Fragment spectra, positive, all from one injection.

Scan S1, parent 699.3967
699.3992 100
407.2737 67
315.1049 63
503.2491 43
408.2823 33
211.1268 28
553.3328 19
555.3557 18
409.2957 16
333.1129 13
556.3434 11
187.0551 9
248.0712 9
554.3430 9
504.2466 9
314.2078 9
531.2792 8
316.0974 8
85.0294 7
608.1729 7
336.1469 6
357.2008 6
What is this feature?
Ion C34H60NaO13+, likely [M+Na]+ of C34H60O13; structure open. Class: Fatty Acyls. RT 312 s.
Peak assignments: 699.3992 precursor | 553.3328 C28H50NaO9+ (loss of C6H10O4) | 407.2737 C22H40NaO5+ | 357.2008 C20H30NaO4+ | 85.0294 C4H5O2+
Possible structures for C34H60O13 [M+Na]+ (probability): 0.12 CCCCCCCC=CC(CC(=O)O)OC(=O)CC(CCCCCCC)OC1OC(C)C(O)C(O)C1OC1OC(C)C(O)C(O)C1O (in silico) | 0.88 not listed

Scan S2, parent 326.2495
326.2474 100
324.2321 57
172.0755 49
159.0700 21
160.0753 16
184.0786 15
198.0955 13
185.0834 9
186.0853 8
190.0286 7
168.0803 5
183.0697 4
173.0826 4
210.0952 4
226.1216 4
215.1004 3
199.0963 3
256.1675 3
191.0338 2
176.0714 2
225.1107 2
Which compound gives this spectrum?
Ion C22H32NO+, likely [M+H]+ of C22H31NO; structure open. RT 314 s.

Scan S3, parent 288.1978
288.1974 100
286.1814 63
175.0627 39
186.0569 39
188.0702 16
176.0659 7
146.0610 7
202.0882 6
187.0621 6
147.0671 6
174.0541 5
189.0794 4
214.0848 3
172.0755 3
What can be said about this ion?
Likely calcium adduct ion: CaC17H30N+. RT 316 s.

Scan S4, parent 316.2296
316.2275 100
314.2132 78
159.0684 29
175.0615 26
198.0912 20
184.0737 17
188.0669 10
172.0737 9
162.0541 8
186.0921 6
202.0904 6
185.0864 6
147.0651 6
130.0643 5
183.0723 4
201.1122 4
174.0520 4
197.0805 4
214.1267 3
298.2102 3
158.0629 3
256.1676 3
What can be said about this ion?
Ion C20H30NO2+, likely [M+H]+ of C20H29NO2; structure open. RT 316 s.

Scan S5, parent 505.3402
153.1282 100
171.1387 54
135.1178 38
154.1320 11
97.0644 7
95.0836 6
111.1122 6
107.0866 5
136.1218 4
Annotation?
Likely Rha-C10-C10, CCCCCCCC(CC(=O)O)OC(=O)CC(CCCCCCC)OC1OC(C)C(O)C(O)C1O or a close isomer (C26H48O9, [M+H]+). Class: Fatty Acyls. RT 316 s.
Peak assignments: 171.1387 C10H19O2+ | 153.1282 C10H17O+ | 135.1178 C10H15+ | 107.0866 C8H11+ | 97.0644 C6H9O+
Possible structures for C26H48O9 [M+H]+ (probability): 0.79 Rha-C10-C10, CCCCCCCC(CC(=O)O)OC(=O)CC(CCCCCCC)OC1OC(C)C(O)C(O)C1O | 0.21 not listed

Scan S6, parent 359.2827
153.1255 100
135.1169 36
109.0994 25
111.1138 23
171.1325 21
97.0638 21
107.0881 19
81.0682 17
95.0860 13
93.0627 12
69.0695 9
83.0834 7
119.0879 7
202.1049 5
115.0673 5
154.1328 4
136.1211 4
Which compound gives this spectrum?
Tentative composition C20H39O5+. This scan alone may not settle the call. RT 318 s.
Peak assignments: 153.1255 C10H17O+ | 135.1169 C10H15+ | 109.0994 C8H13+ | 97.0638 C6H9O+ | 95.0860 C7H11+ | 81.0682 C6H9+ | 69.0695 C5H9+

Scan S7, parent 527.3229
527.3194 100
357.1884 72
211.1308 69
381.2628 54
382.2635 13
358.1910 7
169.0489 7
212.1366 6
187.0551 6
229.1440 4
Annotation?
Likely Rha-C10-C10, CCCCCCCC(CC(=O)O)OC(=O)CC(CCCCCCC)OC1OC(C)C(O)C(O)C1O or a close isomer (C26H48O9, [M+Na]+). Class: Fatty Acyls. RT 318 s.
Peak assignments: 527.3194 precursor | 229.1440 C12H21O4+
Possible structures for C26H48O9 [M+Na]+ (probability): 0.80 Rha-C10-C10, CCCCCCCC(CC(=O)O)OC(=O)CC(CCCCCCC)OC1OC(C)C(O)C(O)C1O | 0.20 not listed

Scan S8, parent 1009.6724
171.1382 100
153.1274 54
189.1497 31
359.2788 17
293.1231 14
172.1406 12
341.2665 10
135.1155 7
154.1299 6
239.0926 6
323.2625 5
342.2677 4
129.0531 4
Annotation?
Tentatively Rha-C10-C10, CCCCCCCC(CC(=O)O)OC(=O)CC(CCCCCCC)OC1OC(C)C(O)C(O)C1O or a related isomer (C26H48O9, [2M+H]+). This ion alone may not settle the call. RT 318 s.
Peak assignments: 359.2788 C20H39O5+ | 341.2665 C20H37O4+ | 293.1231 C12H21O8+ | 239.0926 C12H15O5+ | 189.1497 C10H21O3+ | 171.1382 C10H19O2+ | 153.1274 C10H17O+ | 135.1155 C10H15+ | 129.0531 C6H9O3+

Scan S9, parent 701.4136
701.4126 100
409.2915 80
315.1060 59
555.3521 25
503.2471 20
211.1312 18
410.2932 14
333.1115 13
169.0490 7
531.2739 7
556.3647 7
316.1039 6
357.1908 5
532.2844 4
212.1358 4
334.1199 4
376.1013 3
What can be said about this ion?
Tentatively CCCCCCCCCC(CC(=O)O)OC(=O)CC(CCCCCCC)OC1OC(C)C(O)C(O)C1OC1OC(C)C(O)C(O)C1O or a related isomer (C34H62O13, [M+Na]+). Class: Fatty Acyls. RT 324 s.
Possible structures for C34H62O13 [M+Na]+ (probability): 0.38 CCCCCCCCCC(CC(=O)O)OC(=O)CC(CCCCCCC)OC1OC(C)C(O)C(O)C1OC1OC(C)C(O)C(O)C1O | 0.62 not listed

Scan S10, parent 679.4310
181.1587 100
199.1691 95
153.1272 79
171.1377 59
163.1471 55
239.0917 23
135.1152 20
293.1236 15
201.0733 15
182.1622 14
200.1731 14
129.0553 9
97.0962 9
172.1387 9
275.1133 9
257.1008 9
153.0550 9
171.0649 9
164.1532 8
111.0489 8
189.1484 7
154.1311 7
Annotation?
Tentatively CCCCCCCCCC(CC(=O)OC(CCCCCCC)CC(=O)O)OC1OC(C)C(O)C(O)C1OC1OC(C)C(O)C(O)C1O or a related isomer (C34H62O13, [M+H]+). Class: Fatty Acyls. RT 324 s.
Peak assignments: 293.1236 C12H21O8+ | 275.1133 C12H19O7+ | 257.1008 C12H17O6+ | 239.0917 C12H15O5+ | 201.0733 C9H13O5+ | 199.1691 C12H23O2+ | 189.1484 C10H21O3+ | 181.1587 C12H21O+ | 171.1377 C10H19O2+ | 171.0649 C8H11O4+ | 163.1471 C12H19+ | 153.1272 C10H17O+ | 153.0550 C8H9O3+ | 135.1152 C10H15+ | 129.0553 C6H9O3+
Possible structures for C34H62O13 [M+H]+ (probability): 0.18 CCCCCCCCCC(CC(=O)OC(CCCCCCC)CC(=O)O)OC1OC(C)C(O)C(O)C1OC1OC(C)C(O)C(O)C1O | 0.14 CCCCCCCCCC(CC(=O)O)OC(=O)CC(CCCCCCC)OC1OC(C)C(O)C(O)C1OC1OC(C)C(O)C(O)C1O | 0.68 not listed

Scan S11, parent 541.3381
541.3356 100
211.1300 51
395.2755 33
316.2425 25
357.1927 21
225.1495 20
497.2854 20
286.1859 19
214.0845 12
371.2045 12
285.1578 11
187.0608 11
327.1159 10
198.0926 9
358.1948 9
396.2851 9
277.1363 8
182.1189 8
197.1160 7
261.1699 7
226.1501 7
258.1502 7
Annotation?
Ion C27H50NaO9+, likely [M+Na]+ of C27H50O9; structure open. This scan alone may not settle the call. RT 328 s.
Peak assignments: 541.3356 precursor | 395.2755 C21H40NaO5+ (loss of C6H10O4) | 357.1927 C18H29O7+ (loss of C9H21NaO2) | 261.1699 C13H25O5+ | 225.1495 C13H21O3+ | 211.1300 C10H20NaO3+ | 187.0608 C8H11O5+
Possible structures for C27H50O9 [M+Na]+ (probability): 0.05 CCCCCCCCC(CC(=O)OC(CCCCCCC)CC(=O)O)OC1OC(C)C(O)C(O)C1O | 0.05 CCCCCCCCC(CC(=O)O)OC(=O)CC(CCCCCCC)OC1OC(C)C(O)C(O)C1O (in silico) | 0.90 not listed

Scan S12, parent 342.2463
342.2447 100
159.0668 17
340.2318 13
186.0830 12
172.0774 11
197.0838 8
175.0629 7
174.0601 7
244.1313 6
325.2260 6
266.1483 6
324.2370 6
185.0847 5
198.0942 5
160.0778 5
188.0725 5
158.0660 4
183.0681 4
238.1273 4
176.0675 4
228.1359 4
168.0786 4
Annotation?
Ion formula C22H32NO2+; adduct and structure open. This scan alone may not settle the call. RT 330 s.

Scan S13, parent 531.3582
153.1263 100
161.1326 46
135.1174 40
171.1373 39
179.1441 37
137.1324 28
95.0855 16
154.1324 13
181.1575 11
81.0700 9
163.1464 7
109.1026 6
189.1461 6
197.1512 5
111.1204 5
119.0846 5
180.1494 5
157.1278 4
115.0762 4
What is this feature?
Ion C28H51O9+, likely [M+H]+ of C28H50O9; structure open. Class: Fatty Acyls. RT 335 s.
Peak assignments: 197.1512 C12H21O2+ | 181.1575 C12H21O+ | 179.1441 C12H19O+ | 171.1373 C10H19O2+ | 163.1464 C12H19+ | 161.1326 C12H17+ | 153.1263 C10H17O+ | 137.1324 C10H17+ | 135.1174 C10H15+ | 119.0846 C9H11+ | 115.0762 C6H11O2+ | 109.1026 C8H13+ | 95.0855 C7H11+ | 81.0700 C6H9+
Possible structures for C28H50O9 [M+H]+ (probability): 0.30 CCCCCCC=CCC(CC(=O)OC(CCCCCCC)CC(=O)O)OC1OC(C)C(O)C(O)C1O | 0.05 CCCCCCC=CCC(CC(=O)O)OC(=O)CC(CCCCCCC)OC1OC(C)C(O)C(O)C1O (in silico) | 0.65 not listed

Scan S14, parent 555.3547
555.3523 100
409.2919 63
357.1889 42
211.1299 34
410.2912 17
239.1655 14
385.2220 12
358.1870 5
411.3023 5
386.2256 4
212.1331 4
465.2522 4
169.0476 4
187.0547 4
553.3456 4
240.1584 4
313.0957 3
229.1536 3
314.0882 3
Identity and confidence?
Tentatively CCCCCCCCCC(CC(=O)O)OC(=O)CC(CCCCCCC)OC1OC(C)C(O)C(O)C1O or a related isomer (C28H52O9, [M+Na]+). Class: Fatty Acyls. RT 343 s.
Peak assignments: 409.2919 C22H42NaO5+ (loss of C6H10O4) | 239.1655 C14H23O3+ | 229.1536 C14H22NaO+ | 211.1299 C10H20NaO3+
Possible structures for C28H52O9 [M+Na]+ (probability): 0.40 CCCCCCCCCC(CC(=O)O)OC(=O)CC(CCCCCCC)OC1OC(C)C(O)C(O)C1O | 0.15 CCCCCCCCCC(CC(=O)OC(CCCCCCC)CC(=O)O)OC1OC(C)C(O)C(O)C1O | 0.45 not listed

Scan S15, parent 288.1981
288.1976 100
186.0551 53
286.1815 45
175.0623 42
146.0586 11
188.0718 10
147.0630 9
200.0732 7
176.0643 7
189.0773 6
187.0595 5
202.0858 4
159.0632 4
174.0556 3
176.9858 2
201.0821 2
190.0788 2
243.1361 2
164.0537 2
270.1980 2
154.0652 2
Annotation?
Likely calcium adduct ion: CaC17H30N+. RT 347 s.

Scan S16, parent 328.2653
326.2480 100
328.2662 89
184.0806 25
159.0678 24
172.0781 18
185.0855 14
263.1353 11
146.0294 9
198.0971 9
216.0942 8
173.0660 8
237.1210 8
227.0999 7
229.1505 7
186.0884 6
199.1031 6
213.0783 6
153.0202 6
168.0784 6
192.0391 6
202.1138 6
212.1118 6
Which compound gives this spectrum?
Tentative composition C22H34NO+. This scan alone may not settle the call. RT 347 s.

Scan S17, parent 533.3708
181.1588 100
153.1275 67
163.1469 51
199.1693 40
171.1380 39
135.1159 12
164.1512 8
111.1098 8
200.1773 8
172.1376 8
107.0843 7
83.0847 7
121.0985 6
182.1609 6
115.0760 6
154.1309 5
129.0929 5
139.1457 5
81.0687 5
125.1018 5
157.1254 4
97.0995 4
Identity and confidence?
Tentatively CCCCCCCCCC(CC(=O)OC(CCCCCCC)CC(=O)O)OC1OC(C)C(O)C(O)C1O or a related isomer (C28H52O9, [M+H]+). Class: Fatty Acyls. RT 349 s.
Peak assignments: 199.1693 C12H23O2+ | 181.1588 C12H21O+ | 171.1380 C10H19O2+ | 163.1469 C12H19+ | 153.1275 C10H17O+ | 135.1159 C10H15+ | 115.0760 C6H11O2+ | 107.0843 C8H11+ | 97.0995 C7H13+ | 83.0847 C6H11+ | 81.0687 C6H9+
Possible structures for C28H52O9 [M+H]+ (probability): 0.26 CCCCCCCCCC(CC(=O)OC(CCCCCCC)CC(=O)O)OC1OC(C)C(O)C(O)C1O | 0.18 CCCCCCCCCC(CC(=O)O)OC(=O)CC(CCCCCCC)OC1OC(C)C(O)C(O)C1O | 0.56 not listed

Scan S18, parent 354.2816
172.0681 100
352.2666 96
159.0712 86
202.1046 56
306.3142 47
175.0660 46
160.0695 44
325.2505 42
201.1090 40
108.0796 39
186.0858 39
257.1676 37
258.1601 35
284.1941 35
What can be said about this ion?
Tentative composition C24H36NO+. This scan alone may not settle the call. RT 352 s.

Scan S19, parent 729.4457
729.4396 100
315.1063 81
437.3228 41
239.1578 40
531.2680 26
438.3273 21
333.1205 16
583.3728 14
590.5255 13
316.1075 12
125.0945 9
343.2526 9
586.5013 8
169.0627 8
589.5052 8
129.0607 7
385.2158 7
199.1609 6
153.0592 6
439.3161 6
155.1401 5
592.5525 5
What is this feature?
Ion C36H66NaO13+, likely [M+Na]+ of C36H66O13; structure open. Class: Fatty Acyls. This scan alone may not settle the call. RT 355 s.
Peak assignments: 729.4396 precursor | 583.3728 C28H55O12+ (loss of C8H11NaO) | 333.1205 C14H21O9+
Possible structures for C36H66O13 [M+Na]+ (probability): 0.16 CCCCCCCCCCCC(CC(=O)OC(CCCCCCC)CC(=O)O)OC1OC(C)C(O)C(O)C1OC1OC(C)C(O)C(O)C1O (in silico) | 0.84 not listed

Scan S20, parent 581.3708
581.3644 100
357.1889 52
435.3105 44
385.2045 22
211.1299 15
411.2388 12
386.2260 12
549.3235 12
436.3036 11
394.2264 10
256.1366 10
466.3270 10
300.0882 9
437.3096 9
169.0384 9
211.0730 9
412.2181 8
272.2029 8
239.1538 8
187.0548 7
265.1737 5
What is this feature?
Ion C30H54NaO9+, likely [M+Na]+ of C30H54O9; structure open. This scan alone may not settle the call. RT 359 s.
Peak assignments: 581.3644 precursor | 211.1299 C10H20NaO3+
Possible structures for C30H54O9 [M+Na]+ (probability): 0.09 CCCCCCCC=CC(CC(=O)O)OC(=O)CC(CCCCCCCCC)OC1OC(C)C(O)C(O)C1O (in silico) | 0.04 CCCCCCC=CCCCC(CC(=O)OC(CCCCCCC)CC(=O)O)OC1OC(C)C(O)C(O)C1O | 0.87 not listed

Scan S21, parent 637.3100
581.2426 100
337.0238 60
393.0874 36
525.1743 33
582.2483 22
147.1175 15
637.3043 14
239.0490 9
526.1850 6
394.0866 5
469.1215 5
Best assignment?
Tentative composition C33H51O8P2+. RT 374 s.
Peak assignments: 637.3043 precursor | 581.2426 C29H43O8P2+ (loss of C4H8) | 525.1743 C25H35O8P2+ (loss of C8H16) | 469.1215 C21H27O8P2+ (loss of C12H24) | 393.0874 C15H23O8P2+ | 147.1175 C11H15+
Possible structures for C33H50O8P2 [M+H]+ (probability): 0.47 CC(C)(C)c1ccc(OP2(=O)OCC3(CO2)COP(=O)(Oc2ccc(C(C)(C)C)cc2C(C)(C)C)OC3)c(C(C)(C)C)c1 | 0.53 not listed

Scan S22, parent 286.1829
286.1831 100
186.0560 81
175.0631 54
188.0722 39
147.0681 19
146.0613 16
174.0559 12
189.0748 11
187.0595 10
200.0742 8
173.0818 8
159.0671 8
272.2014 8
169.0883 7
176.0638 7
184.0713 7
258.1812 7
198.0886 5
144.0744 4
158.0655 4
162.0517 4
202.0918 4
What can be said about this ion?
Likely calcium adduct ion: CaC17H28N+. RT 380 s.

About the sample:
Organism or sample type: Pseudomonas aeruginosa
Acquired on: microTOF LC
Preparation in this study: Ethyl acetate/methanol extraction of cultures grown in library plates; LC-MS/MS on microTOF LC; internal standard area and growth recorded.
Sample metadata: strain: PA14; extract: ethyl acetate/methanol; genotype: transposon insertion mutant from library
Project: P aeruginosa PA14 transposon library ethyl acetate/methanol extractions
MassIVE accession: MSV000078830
